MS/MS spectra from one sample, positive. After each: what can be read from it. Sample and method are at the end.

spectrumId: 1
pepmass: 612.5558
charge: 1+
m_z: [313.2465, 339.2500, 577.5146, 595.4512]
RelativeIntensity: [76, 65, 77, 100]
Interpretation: Best ion formula, uncertain: C37H74NO5+. Much of the strong signal is not assigned to this ion. RT = 1401 s

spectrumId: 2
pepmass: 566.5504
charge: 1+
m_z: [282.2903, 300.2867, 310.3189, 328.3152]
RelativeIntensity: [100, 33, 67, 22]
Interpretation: Ion formula C36H72NO3+; adduct and structure open. A better scan would help confirm this. RT = 1412 s

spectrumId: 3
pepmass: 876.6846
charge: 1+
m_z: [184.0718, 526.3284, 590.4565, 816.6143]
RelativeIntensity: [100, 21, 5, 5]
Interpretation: Best ion formula, uncertain: C52H95NO7P+. RT = 1428 s

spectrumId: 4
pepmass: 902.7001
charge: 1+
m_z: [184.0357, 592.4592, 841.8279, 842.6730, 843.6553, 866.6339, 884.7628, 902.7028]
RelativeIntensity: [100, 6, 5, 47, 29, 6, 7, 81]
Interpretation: Best ion formula, uncertain: C54H97NO7P+. A better scan would help confirm this. RT = 1423 s

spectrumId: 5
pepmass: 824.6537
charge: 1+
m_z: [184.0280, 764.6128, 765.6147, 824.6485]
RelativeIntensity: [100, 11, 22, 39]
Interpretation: Best ion formula, uncertain: C48H91NO7P+. A better scan would help confirm this. RT = 1389 s.
Annotated peaks: 184.0280: C8H9O3P+• | 765.6147: C46H86O6P+ | 824.6485: precursor

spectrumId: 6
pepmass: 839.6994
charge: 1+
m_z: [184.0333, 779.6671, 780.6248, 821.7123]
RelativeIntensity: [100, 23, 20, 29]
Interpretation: Best ion formula, uncertain: C49H96N2O6P+. A better scan would help confirm this. Much of the strong signal is not assigned to this ion. RT = 1404 s

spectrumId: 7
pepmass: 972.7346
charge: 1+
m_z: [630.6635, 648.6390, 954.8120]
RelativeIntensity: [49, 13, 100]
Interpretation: Best ion formula, uncertain: C54H102NO13+. Much of the strong signal is not assigned to this ion. RT = 1384 s

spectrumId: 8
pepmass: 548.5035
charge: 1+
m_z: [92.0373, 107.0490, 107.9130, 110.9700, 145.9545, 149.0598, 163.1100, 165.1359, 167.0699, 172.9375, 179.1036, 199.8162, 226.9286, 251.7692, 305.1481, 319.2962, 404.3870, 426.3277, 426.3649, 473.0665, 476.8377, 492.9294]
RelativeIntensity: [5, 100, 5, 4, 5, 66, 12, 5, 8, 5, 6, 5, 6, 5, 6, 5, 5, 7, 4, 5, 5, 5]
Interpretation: Likely Irganox 1076, CCCCCCCCCCCCCCCCCCOC(=O)CCc1cc(C(C)(C)C)c(O)c(C(C)(C)C)c1 or a close isomer (C35H62O3, [M+NH4]+). Class: Fatty Acyls. A better scan would help confirm this. RT = 1410 s.
Annotated peaks: 107.0490: C7H7O+ | 149.0598: C9H9O2+ | 167.0699: C9H11O3+
Ranked candidates for C35H62O3 [M+NH4]+: Irganox 1076, CCCCCCCCCCCCCCCCCCOC(=O)CCc1cc(C(C)(C)C)c(O)c(C(C)(C)C)c1, p=78% | none of these, p=22%

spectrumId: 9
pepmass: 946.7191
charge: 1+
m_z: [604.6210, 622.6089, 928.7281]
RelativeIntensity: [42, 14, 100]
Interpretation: Ion formula C52H100NO13+; adduct and structure open. A better scan would help confirm this. Much of the strong signal is not assigned to this ion. RT = 1389 s

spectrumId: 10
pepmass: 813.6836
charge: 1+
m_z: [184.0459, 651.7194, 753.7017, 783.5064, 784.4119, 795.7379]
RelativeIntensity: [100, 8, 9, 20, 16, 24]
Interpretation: Best ion formula, uncertain: C47H94N2O6P+. A better scan would help confirm this. Much of the strong signal is not assigned to this ion. RT = 1431 s

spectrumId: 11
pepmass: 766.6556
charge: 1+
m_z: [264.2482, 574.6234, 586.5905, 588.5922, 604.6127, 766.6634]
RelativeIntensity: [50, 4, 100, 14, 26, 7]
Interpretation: Probably HexCer 40:1;O2, C46H89NO8, as [M+H-H2O]+. RT = 1416 s.
Annotated peaks: 586.5905: C40H76NO+ | 766.6634: precursor

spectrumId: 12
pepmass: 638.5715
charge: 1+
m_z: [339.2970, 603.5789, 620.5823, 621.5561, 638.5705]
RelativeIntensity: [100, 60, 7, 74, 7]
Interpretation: Best ion formula, uncertain: C39H76NO5+. A better scan would help confirm this. Much of the strong signal is not assigned to this ion. RT = 1405 s

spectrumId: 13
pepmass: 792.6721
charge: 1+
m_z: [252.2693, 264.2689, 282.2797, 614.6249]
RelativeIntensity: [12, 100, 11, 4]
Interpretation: Probably HexCer 42:2;O2, C48H91NO8, as [M+H-H2O]+. RT = 1414 s.
Annotated peaks: 252.2693: C17H34N+ | 264.2689: C18H34N+ | 282.2797: C18H36NO+ | 614.6249: C42H80NO+

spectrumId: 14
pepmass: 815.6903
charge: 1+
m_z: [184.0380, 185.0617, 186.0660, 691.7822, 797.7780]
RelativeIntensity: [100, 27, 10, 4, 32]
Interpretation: Best ion formula, uncertain: C47H94N2O6P+. The selected precursor is its M+2 isotope peak. RT = 1385 s

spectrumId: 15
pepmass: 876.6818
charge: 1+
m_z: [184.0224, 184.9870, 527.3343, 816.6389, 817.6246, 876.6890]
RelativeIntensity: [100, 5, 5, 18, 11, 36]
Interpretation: Best ion formula, uncertain: C52H95NO7P+. A better scan would help confirm this. RT = 1382 s

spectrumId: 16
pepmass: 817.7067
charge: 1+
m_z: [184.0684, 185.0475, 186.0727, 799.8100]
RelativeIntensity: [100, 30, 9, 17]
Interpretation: Best ion formula, uncertain: C47H96N2O6P+. The selected precursor is its M+2 isotope peak. RT = 1421 s

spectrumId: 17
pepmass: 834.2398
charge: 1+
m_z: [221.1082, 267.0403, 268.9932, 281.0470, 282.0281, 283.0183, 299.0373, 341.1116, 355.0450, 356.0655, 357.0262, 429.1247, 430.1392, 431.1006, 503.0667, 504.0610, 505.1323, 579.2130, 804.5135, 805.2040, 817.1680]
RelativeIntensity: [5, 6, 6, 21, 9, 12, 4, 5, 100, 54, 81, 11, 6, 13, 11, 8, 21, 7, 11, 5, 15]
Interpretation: Reads as siloxane background ion. A better scan would help confirm this. RT = 1416 s

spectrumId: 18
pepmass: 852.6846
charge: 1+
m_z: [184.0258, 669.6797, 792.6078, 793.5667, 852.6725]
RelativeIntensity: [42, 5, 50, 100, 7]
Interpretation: Best ion formula, uncertain: C50H95NO7P+. A better scan would help confirm this. Much of the strong signal is not assigned to this ion. RT = 1406 s

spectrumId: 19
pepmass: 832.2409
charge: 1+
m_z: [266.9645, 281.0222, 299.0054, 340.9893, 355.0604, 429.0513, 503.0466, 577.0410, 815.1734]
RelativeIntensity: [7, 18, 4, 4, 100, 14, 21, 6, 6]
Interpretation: Reads as siloxane background ion. A better scan would help confirm this. RT = 1416 s

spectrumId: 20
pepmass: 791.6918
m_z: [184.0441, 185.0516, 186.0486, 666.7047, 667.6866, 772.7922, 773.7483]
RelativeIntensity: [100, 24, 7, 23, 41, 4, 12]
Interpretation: Tentatively the lipid SM 40:0;O2 (C45H93N2O6P, [M+H]+). The selected precursor is its M+2 isotope peak. RT = 1423 s

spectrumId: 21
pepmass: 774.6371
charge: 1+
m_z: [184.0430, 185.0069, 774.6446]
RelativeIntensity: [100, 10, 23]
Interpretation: Best ion formula, uncertain: C44H89NO7P+. A better scan would help confirm this. RT = 1381 s

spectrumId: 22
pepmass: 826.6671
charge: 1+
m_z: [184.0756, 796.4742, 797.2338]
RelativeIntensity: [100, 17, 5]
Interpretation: Probably PC O-40:3, C48H92NO7P, as [M+H]+. RT = 1391 s.
Annotated peaks: 184.0756: C12H10NO+

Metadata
Mass spectrometer: LTQ Velos ETD
Run type: pooled QC
Method: LC-MS/MS lipidomics positive mode
Project: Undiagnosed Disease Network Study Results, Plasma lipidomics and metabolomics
